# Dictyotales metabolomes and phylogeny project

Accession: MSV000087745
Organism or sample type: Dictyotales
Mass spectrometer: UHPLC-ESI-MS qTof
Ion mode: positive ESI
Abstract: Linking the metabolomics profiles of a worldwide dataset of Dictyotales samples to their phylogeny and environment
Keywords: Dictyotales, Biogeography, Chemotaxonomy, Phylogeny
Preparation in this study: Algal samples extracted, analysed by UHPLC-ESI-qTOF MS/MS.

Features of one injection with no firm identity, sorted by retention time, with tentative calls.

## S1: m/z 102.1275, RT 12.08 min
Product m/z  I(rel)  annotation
46.0651  150  C2H8N+
58.0648  520  C3H8N+
59.0602  205
60.0429  40
72.0795  35  C4H10N+
74.0962  210  C4H12N+
102.1273  1000  C6H16N+ (precursor)
Likely Triethylamine, CCN(CC)CC (C6H15N, [M+H]+). Class: Organonitrogen compounds.
Chance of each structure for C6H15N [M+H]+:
Triethylamine, CCN(CC)CC (82%)
not listed (18%)

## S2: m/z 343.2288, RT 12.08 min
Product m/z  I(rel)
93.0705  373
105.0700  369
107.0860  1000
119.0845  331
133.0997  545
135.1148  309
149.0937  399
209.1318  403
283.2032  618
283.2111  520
Composition C22H31O3+; not identified further.

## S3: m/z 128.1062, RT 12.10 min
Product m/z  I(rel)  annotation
55.0541  385  C4H7+
56.0125  615  C2H2NO+
58.0648  538  C3H8N+
59.0610  436
60.0438  1000  C2H6NO+
69.0738  641
70.0653  231  C4H8N+
86.0965  359  C5H12N+
98.0969  692  C6H12N+
128.1060  743  C7H14NO+ (precursor)
Tentatively 1-acetylpiperidine, CC(=O)N1CCCCC1 (C7H13NO, [M+H]+).
Chance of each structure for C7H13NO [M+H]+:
1-acetylpiperidine, CC(=O)N1CCCCC1 (59%)
not listed (41%)

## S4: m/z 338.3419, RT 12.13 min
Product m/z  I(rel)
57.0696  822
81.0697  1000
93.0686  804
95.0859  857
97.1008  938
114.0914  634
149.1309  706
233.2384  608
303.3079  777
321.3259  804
Formula candidates: C22H44NO+ (57% of fragment height). If right, neutral C22H43NO, [M+H]+. Under C22H44NO+: peaks explained: 114.0914 C6H12NO+, 97.1008 C7H13+, 95.0859 C7H11+, 93.0686 C7H9+, 81.0697 C6H9+, 57.0696 C4H9+. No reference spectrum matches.

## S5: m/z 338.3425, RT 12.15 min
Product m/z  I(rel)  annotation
81.0703  380  C6H9+
83.0862  692  C6H11+
97.1013  658  C7H13+
100.0746  284  C5H10NO+
114.0900  315
121.1011  397  C9H13+
135.1190  305
240.2299  394
321.3152  240  C22H41O+
338.3425  1000  C22H44NO+ (precursor)
Ion C22H44NO+, likely [M+H]+ of C22H43NO; structure open. Class: Fatty Acyls.

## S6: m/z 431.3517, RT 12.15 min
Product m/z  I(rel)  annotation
151.0752  397  C9H11O2+
165.0538  213  C9H9O3+
165.0915  271  C10H13O2+
167.0701  1000  C9H11O3+
168.0774  140  C9H12O3+•
179.0700  141  C10H11O3+
193.0868  115  C11H13O3+
207.1003  180  C12H15O3+
207.1098  133
431.3484  288  C28H47O3+ (precursor)
Tentative composition C28H47O3+. A better scan would help confirm this.
Chance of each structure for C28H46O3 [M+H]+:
CC1=C(C)C2=C(CCC(C)(CCCC(C)CCCC(C)CCCC(C)C)O2)C(=O)C1=O (7%)
CC(=CCC1=C(O)C(C)=C(C)C(=O)C1=O)CCCC(C)CCCC(C)CCCC(C)C (4%)
Cc1c(O)cc2c(c1C)OC(C)(CCCC(C)CCCC(C)CCCC(C)C)CC2=O (3%)
not listed (86%)

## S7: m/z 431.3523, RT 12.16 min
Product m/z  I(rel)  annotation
57.0699  118  C4H9+
151.0744  322  C9H11O2+
165.0549  191  C9H9O3+
165.0914  236  C10H13O2+
167.0698  1000  C9H11O3+
179.0692  112  C10H11O3+
193.0855  130  C11H13O3+
207.1004  144  C12H15O3+
207.1065  149
431.3508  533  C28H47O3+ (precursor)
Tentative composition C28H47O3+.
Chance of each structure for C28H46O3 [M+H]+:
CC1=C(C)C2=C(CCC(C)(CCCC(C)CCCC(C)CCCC(C)C)O2)C(=O)C1=O (11%)
CC(=CCC1=C(O)C(C)=C(C)C(=O)C1=O)CCCC(C)CCCC(C)CCCC(C)C (6%)
Cc1c(O)cc2c(c1C)OC(C)(CCCC(C)CCCC(C)CCCC(C)C)CC2=O (5%)
Cc1c(O)cc2c(c1C=O)OC(C)(CCCC(C)CCCC(C)CCCC(C)C)CC2 (3%)
not listed (75%)

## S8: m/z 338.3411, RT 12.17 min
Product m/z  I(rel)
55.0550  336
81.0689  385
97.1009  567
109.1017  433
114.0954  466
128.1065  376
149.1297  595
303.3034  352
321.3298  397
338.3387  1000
Composition C22H44NO+; not identified further.
